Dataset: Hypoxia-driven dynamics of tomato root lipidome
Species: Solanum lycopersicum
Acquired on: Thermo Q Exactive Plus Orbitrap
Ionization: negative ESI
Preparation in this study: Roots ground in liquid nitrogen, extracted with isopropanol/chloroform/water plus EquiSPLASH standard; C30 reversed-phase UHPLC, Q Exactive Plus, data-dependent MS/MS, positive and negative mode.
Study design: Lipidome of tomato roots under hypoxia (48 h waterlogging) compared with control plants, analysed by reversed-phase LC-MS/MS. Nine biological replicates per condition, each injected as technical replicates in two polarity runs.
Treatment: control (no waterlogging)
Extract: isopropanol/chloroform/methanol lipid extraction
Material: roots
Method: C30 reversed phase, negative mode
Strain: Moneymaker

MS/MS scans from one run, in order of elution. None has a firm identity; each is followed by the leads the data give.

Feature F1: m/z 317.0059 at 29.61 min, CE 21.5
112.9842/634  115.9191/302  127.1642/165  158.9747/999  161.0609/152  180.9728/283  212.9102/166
Reads as inorganic or metal-containing ion. Confidence 0.80.

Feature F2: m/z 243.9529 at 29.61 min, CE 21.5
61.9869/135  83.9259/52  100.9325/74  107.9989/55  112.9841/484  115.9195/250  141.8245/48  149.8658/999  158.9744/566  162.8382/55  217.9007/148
Reads as inorganic or metal-containing ion. Confidence 0.80. The spectrum may be mixed.

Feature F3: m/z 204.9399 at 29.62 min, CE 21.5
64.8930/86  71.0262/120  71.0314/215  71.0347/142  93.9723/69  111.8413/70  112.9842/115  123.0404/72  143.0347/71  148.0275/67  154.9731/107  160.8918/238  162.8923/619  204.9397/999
Reads as inorganic or metal-containing ion. Confidence 0.80.

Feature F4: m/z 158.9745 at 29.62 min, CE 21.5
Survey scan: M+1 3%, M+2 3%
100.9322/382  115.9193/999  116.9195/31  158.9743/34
Reads as inorganic or metal-containing ion. Confidence 0.80.

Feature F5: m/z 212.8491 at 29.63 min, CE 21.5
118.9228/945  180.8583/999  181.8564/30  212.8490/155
Reads as inorganic or metal-containing ion. Confidence 0.80. The spectrum may be mixed.

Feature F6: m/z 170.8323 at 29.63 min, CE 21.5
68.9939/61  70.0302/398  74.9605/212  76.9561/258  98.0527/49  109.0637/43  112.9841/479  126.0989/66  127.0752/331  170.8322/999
Reads as inorganic or metal-containing ion. Confidence 0.80. The spectrum may be mixed.

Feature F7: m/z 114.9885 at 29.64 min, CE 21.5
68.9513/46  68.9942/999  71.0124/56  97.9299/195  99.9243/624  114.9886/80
Reads as inorganic or metal-containing ion. A better scan would help confirm this. Confidence 0.78. The spectrum may be mixed.

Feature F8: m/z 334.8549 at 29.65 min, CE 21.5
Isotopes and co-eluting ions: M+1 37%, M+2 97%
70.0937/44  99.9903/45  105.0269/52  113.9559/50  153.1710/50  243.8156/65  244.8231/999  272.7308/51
Reads as inorganic or metal-containing ion. Confidence 0.65.

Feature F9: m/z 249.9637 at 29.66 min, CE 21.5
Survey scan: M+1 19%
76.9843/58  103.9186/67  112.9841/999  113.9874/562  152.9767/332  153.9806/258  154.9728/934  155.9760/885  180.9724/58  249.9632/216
Reads as inorganic or metal-containing ion. Confidence 0.80.

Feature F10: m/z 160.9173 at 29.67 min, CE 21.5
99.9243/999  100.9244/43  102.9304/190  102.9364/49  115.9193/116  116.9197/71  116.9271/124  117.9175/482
Reads as inorganic or metal-containing ion. Confidence 0.80. The spectrum may be mixed.

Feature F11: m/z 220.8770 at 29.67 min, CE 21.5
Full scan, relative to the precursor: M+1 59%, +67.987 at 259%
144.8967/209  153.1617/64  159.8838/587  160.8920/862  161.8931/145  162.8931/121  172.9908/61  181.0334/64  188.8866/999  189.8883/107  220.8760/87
Reads as inorganic or metal-containing ion. Confidence 0.80.

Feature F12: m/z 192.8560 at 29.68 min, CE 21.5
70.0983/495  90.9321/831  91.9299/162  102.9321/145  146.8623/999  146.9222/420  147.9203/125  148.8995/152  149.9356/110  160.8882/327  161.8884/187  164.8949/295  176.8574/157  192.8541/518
Reads as inorganic or metal-containing ion. Confidence 0.80. The spectrum may be mixed.

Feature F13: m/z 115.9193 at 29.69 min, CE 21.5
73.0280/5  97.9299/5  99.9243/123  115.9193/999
Reads as inorganic or metal-containing ion. A better scan would help confirm this. Confidence 0.78.

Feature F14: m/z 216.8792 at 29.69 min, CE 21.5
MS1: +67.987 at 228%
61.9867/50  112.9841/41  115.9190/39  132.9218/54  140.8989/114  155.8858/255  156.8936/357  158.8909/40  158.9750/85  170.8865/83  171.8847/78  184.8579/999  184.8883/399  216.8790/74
Reads as inorganic or metal-containing ion. Confidence 0.80.

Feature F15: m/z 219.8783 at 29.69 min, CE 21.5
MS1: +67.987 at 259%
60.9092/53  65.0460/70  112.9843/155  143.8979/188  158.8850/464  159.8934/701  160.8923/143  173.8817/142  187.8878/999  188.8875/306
Reads as inorganic or metal-containing ion. Confidence 0.80.
